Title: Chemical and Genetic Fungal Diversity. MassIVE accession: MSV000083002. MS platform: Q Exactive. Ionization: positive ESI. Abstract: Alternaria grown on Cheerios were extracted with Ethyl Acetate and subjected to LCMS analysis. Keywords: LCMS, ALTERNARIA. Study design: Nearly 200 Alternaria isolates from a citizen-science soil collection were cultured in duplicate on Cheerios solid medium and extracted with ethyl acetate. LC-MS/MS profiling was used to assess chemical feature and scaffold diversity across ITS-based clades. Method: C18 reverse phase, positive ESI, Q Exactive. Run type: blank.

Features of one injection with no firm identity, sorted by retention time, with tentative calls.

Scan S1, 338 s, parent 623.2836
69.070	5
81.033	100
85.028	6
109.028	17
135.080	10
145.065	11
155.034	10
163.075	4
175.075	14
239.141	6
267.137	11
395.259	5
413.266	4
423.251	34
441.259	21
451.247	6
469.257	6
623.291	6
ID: Candidate ion formulas, none certain: C35H43O10+ 0.66. Top candidate: [M+H]+ of C35H42O10. If C35H43O10+: fragment formulas: 469.257 C28H37O6+, 451.247 C28H35O5+, 441.259 C34H33+, 423.251 C27H35O4+, 413.266 C26H37O4+, 395.259 C26H35O3+, 267.137 C18H19O2+, 175.075 C11H11O2+, 163.075 C10H11O2+, 155.034 C7H7O4+, 145.065 C10H9O+, 135.080 C9H11O+, 109.028 C6H5O2+, 85.028 C4H5O2+, 81.033 C5H5O+, 69.070 C5H9+. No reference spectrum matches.

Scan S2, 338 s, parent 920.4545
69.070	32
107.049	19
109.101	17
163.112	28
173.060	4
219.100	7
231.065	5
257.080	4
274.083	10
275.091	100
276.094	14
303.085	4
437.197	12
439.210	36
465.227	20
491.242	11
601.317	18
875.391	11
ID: Low-mass fragments fit 163.112 C11H15O+, 109.101 C8H13+, 107.049 C7H7O+, 69.070 C5H9+. Formula: undetermined. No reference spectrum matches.

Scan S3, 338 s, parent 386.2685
95.085	7	C7H11+
135.117	5	C10H15+
170.117	49	C9H16NO2+
173.132	28	C13H17+
175.148	8	C13H19+
182.117	5	C10H16NO2+
189.163	7	C14H21+
191.179	15	C14H23+
196.096	7	C10H14NO3+
196.133	24	C11H18NO2+
199.148	9	C15H19+
214.107	94
215.110	6
311.188	5
331.129	8
368.258	57	C24H34NO2+ (H2O lost)
369.261	9
386.268	100	C24H36NO3+ precursor
ID: Ion C24H36NO3+, likely [M+H]+ of C24H35NO3; structure open. Confidence 0.91.

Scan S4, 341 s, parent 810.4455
69.033	7	C4H5O+
69.070	7	C5H9+
71.085	47	C5H11+
81.033	7	C5H5O+
85.028	9	C4H5O2+
89.060	3
97.028	13	C5H5O2+
97.065	24	C6H9O+
99.080	100	C6H11O+
109.028	9	C6H5O2+
115.075	9	C6H11O2+
127.039	39	C6H7O3+
145.049	7	C6H9O4+
169.049	3
187.060	5	C8H11O5+
243.122	34	C12H19O5+
261.133	12	C12H21O6+
285.132	17	C14H21O6+
ID: Ion C38H68NO17+, likely [M+NH4]+ of C38H64O17; structure open. Class: Saccharolipids. Confidence 0.81.

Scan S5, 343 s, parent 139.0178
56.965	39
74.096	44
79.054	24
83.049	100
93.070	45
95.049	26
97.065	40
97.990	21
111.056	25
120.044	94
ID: Likely calcium adduct ion: CaC4H7N2O+. This scan alone may not settle the call. Confidence 0.77.

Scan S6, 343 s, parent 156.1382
58.065	41	C3H8N+ (C6H10O lost)
69.070	4	C5H9+ (C4H9NO lost)
83.049	4	C5H7O+ (C4H11N lost)
97.065	4	C6H9O+ (C3H9N lost)
114.091	100	C6H12NO+ (C3H6 lost)
115.095	22
116.071	4
116.107	6	C6H14NO+ (C3H4 lost)
138.027	4
156.138	23	C9H18NO+ precursor
ID: Ion C9H18NO+, likely [M+H]+ of C9H17NO; structure open. Confidence 0.80.
Chance of each structure for C9H17NO [M+H]+: Triacetonamine, CC1(C)CC(=O)CC(C)(C)N1, p=30% | 3-amino-3,5,5-trimethylcyclohexan-1-one, CC1(C)CC(=O)CC(C)(N)C1, p=18% | none of these, p=52%

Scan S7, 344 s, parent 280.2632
67.054	34	C5H7+
69.070	48	C5H9+
81.070	65	C6H9+
83.085	51	C6H11+
95.086	72	C7H11+
97.101	31	C7H13+
109.101	50	C8H13+
121.101	23	C9H13+
123.117	32	C9H15+
133.101	19	C10H13+
135.117	21	C10H15+
149.132	21	C11H17+
161.132	21
163.148	18	C12H19+
235.133	18
245.226	56	C18H29+ (H2O + NH3 lost)
263.237	100	C18H31O+ (NH3 lost)
280.263	99	C18H34NO+ precursor
ID: Tentatively the lipid FA 18:2 amide (C18H33NO, [M+H]+). Confidence 0.65.

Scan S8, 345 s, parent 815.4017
69.034	5	C4H5O+
69.070	3	C5H9+
71.085	22	C5H11+
81.033	5	C5H5O+
85.028	3	C4H5O2+
97.028	8	C5H5O2+
99.080	26	C6H11O+
109.029	4	C6H5O2+
127.039	11	C6H7O3+
145.049	5	C6H9O4+
397.183	3	C18H30NaO8+
506.122	8	C18H27NaO15+•
507.131	7	C18H28NaO15+
524.133	3	C18H29NaO16+•
683.324	4	C32H52NaO14+
699.320	5	C32H52NaO15+
755.377	8
815.401	100	C38H64NaO17+ precursor
ID: Ion C38H64NaO17+, likely [M+Na]+ of C38H64O17; structure open. Another ion of the same compound would help confirm this. Confidence 0.73.
